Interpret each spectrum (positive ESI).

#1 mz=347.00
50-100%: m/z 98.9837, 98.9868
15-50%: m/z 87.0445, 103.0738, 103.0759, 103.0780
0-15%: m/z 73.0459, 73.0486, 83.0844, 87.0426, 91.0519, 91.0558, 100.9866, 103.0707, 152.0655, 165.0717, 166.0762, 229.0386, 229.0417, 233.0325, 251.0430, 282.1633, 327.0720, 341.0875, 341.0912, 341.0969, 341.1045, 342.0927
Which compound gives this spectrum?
Fragments with one fitting formula: 103.0759 C5H11O2+, 87.0445 C4H7O2+. No formula scored well. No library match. Eluted at 1.0 min.

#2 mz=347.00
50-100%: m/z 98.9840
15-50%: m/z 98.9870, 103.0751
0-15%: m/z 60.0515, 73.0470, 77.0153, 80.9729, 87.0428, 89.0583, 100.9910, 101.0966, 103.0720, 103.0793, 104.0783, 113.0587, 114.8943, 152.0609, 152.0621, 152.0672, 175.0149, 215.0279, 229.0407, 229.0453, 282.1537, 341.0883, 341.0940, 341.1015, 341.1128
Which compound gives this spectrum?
Fragments with one fitting formula: 103.0751 C5H11O2+, 101.0966 C6H13O+. No formula scored well. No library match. Eluted at 1.0 min.

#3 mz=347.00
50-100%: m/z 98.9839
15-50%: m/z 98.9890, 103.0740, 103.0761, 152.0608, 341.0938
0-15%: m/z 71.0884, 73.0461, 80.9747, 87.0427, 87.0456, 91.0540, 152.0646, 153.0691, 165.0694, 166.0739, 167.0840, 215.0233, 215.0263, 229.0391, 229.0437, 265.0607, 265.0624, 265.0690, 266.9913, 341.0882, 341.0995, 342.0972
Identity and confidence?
Likely inorganic or metal-containing ion. This scan alone may not settle the call. Eluted at 1.1 min.

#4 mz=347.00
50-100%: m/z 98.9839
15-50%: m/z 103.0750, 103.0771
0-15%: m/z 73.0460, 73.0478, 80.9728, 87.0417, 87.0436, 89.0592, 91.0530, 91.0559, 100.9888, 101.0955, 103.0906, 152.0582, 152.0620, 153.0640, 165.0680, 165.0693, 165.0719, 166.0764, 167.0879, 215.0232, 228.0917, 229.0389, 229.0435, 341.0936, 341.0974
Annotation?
Fragments with one fitting formula: 103.0750 C5H11O2+, 87.0436 C4H7O2+. No formula scored well. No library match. Eluted at 1.0 min.

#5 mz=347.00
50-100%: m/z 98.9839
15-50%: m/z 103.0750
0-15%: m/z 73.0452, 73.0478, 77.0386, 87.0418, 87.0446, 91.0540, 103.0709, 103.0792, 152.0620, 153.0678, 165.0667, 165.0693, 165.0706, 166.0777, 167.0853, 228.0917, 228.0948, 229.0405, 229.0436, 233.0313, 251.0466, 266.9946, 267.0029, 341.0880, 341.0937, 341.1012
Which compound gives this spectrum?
Fragments with one fitting formula: 103.0750 C5H11O2+, 91.0540 C7H7+. No formula scored well. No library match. Eluted at 1.0 min.

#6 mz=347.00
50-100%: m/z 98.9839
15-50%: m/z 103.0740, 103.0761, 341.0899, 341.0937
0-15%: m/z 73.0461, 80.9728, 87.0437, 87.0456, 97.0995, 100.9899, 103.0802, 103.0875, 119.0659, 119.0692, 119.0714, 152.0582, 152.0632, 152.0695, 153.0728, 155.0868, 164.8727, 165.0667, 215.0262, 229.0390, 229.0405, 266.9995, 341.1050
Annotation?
Likely inorganic or metal-containing ion. This scan alone may not settle the call. Eluted at 1.1 min.

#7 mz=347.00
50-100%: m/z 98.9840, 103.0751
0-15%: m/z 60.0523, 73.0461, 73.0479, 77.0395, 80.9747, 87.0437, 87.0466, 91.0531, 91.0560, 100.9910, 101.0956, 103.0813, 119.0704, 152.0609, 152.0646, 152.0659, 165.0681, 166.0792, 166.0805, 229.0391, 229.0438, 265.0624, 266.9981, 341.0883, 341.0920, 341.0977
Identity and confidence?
Likely inorganic or metal-containing ion. This scan alone may not settle the call. Eluted at 1.1 min.

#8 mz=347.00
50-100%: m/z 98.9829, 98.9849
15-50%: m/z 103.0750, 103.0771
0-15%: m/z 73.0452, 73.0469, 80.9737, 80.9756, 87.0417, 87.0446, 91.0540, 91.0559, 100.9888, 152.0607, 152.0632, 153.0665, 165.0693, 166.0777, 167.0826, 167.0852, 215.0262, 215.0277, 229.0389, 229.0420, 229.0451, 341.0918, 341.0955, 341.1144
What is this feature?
Likely inorganic or metal-containing ion. This scan alone may not settle the call. Eluted at 1.0 min.

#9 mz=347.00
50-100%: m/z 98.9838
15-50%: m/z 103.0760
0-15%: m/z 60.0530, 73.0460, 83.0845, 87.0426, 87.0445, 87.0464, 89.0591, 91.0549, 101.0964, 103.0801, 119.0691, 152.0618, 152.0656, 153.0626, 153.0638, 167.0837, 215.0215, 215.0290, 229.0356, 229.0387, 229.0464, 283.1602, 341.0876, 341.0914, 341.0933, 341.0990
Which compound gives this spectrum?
Likely inorganic or metal-containing ion. This scan alone may not settle the call. Eluted at 1.0 min.

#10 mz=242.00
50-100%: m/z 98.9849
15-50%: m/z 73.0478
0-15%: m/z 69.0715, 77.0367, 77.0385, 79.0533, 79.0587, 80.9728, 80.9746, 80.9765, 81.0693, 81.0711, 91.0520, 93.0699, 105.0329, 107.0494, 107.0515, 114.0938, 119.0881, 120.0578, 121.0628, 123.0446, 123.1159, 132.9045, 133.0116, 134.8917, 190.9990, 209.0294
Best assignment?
Likely inorganic or metal-containing ion. This scan alone may not settle the call. Eluted at 1.0 min.

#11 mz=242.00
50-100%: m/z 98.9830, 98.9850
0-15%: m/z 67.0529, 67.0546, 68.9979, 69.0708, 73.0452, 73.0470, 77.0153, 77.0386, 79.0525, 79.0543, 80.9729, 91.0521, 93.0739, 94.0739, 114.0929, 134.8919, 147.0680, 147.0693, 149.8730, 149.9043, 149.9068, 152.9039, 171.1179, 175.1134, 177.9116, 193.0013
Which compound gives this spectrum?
No formula scored well. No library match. Eluted at 1.0 min.

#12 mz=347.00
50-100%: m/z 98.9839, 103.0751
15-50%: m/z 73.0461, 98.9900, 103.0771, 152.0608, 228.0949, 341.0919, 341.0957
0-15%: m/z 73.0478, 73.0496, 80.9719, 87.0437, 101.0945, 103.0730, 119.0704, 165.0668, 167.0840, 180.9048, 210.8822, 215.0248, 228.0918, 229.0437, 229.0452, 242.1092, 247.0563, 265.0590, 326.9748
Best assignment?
Fragments with one fitting formula: 103.0751 C5H11O2+, 87.0437 C4H7O2+. No formula scored well. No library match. Eluted at 1.0 min.

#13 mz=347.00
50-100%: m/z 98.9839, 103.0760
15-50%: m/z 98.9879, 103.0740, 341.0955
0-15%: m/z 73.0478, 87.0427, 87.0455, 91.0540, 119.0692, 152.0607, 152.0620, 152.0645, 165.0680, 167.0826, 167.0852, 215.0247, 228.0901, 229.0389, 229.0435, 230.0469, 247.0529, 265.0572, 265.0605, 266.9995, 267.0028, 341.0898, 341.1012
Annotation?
Likely inorganic or metal-containing ion. This scan alone may not settle the call. Eluted at 1.1 min.

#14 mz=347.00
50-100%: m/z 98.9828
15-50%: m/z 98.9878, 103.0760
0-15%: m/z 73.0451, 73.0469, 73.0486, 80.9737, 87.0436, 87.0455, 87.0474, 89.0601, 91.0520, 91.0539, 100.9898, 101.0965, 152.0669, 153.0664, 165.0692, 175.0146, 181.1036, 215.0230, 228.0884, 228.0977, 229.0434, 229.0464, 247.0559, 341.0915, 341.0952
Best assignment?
Likely inorganic or metal-containing ion. This scan alone may not settle the call. Eluted at 1.0 min.

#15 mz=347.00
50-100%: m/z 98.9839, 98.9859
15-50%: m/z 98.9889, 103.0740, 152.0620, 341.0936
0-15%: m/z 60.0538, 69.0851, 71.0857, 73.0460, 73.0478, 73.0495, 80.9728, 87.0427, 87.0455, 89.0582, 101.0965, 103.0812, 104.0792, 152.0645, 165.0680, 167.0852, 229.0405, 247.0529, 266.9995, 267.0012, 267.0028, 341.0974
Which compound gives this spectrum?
Likely inorganic or metal-containing ion. This scan alone may not settle the call. Eluted at 1.1 min.

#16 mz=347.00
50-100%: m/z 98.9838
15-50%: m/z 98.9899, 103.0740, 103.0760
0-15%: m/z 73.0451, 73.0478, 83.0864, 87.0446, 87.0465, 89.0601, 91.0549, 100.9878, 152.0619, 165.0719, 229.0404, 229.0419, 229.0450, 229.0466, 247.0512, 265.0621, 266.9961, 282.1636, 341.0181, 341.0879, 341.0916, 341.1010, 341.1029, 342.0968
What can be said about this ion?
Fragments with one fitting formula: 89.0601 C4H9O2+, 87.0446 C4H7O2+. No formula scored well. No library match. Eluted at 1.0 min.

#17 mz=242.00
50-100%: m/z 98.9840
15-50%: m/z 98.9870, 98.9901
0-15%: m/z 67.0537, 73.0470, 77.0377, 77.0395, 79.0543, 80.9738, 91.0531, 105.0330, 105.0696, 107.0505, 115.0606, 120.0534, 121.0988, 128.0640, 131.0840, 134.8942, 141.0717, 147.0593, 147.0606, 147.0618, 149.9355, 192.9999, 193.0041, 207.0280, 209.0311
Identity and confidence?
Likely inorganic or metal-containing ion. This scan alone may not settle the call. Eluted at 1.1 min.

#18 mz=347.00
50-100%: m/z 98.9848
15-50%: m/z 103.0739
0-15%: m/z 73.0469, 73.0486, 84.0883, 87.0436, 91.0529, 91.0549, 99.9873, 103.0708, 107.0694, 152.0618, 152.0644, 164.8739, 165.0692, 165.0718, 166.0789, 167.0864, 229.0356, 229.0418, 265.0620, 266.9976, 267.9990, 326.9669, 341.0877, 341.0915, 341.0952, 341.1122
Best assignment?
Likely inorganic or metal-containing ion. This scan alone may not settle the call. Eluted at 1.1 min.

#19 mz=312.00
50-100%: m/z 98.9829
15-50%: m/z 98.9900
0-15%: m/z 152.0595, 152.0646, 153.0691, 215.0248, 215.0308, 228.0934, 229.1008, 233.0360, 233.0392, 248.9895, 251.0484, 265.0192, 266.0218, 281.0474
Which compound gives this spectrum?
Likely inorganic or metal-containing ion. This scan alone may not settle the call. Eluted at 1.0 min.

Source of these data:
Run type: blank
Method: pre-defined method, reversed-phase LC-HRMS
Keywords: Network
Repository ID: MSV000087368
